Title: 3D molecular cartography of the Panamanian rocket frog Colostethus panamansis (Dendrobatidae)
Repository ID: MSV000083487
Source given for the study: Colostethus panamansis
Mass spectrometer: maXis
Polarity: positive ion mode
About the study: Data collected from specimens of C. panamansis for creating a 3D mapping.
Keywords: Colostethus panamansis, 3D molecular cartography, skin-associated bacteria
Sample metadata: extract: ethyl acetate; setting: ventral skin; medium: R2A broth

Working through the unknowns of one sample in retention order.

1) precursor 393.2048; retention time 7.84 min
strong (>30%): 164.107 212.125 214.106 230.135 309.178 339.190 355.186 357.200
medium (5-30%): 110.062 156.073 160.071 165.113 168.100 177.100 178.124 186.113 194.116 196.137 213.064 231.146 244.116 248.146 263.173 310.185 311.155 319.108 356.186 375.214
Ranked ion formulas (unconfirmed): C17H33N2O6S+, score 0.10.

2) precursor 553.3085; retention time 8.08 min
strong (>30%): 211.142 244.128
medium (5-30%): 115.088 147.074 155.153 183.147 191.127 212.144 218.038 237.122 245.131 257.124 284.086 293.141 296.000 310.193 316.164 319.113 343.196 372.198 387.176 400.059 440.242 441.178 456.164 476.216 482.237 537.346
By mass alone: 155.153 C9H19N2+, 115.088 C5H11N2O+.

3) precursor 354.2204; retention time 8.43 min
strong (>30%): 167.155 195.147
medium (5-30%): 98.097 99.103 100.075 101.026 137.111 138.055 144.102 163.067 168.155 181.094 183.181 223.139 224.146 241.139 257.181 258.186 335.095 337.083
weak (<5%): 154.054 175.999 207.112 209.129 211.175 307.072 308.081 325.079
By mass alone: 167.155 C10H19N2+, 98.097 C6H12N+.

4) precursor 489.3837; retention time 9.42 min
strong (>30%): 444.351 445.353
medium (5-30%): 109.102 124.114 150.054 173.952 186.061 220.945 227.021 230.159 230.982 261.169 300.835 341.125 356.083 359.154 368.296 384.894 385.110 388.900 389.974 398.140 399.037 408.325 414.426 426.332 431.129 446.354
Ranked ion formulas (unconfirmed): C33H49N2O+, score 0.08. By mass alone: 124.114 C8H14N+, 109.102 C8H13+.

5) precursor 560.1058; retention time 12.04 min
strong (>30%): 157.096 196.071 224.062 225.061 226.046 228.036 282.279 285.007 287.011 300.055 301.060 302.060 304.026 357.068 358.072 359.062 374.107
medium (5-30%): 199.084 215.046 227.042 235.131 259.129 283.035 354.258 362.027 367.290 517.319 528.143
Ranked ion formulas (unconfirmed): C17H28N3O14P2+, score 0.12.

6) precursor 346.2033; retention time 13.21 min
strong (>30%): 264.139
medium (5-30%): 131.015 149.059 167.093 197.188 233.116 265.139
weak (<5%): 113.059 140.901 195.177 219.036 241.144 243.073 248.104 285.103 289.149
Ranked ion formulas (unconfirmed): C20H28NO4+, score 0.40.

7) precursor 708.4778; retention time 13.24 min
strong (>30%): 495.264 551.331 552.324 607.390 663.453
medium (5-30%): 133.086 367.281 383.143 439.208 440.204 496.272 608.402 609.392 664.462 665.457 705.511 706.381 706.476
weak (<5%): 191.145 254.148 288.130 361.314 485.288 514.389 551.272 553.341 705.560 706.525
Ranked ion formulas (unconfirmed): C36H71NO10P+, score 0.11. Neutral losses: CH3NO to 663.453.

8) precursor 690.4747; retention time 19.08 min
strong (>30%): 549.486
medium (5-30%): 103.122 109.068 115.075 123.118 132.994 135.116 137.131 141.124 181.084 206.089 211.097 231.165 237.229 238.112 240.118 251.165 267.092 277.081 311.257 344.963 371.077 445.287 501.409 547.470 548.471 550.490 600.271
By mass alone: 123.118 C9H15+, 103.122 C5H15N2+.

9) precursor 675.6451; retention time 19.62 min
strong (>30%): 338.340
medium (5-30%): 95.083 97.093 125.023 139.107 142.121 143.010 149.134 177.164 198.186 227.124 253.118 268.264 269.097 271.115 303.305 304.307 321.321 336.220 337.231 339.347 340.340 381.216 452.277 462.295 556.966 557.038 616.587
By mass alone: 149.134 C11H17+.

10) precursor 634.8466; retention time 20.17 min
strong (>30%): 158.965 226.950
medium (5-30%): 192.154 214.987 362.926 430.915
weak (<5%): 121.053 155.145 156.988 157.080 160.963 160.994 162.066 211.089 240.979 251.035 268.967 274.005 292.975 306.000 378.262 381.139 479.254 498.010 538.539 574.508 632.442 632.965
Likely inorganic or metal-containing ion. Estimated probability 0.80.

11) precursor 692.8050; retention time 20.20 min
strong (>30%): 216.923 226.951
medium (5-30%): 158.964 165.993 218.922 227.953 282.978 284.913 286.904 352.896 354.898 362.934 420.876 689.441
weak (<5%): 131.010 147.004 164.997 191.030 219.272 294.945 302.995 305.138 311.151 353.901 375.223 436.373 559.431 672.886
Likely inorganic or metal-containing ion. This scan alone may not settle the call. Estimated probability 0.78.
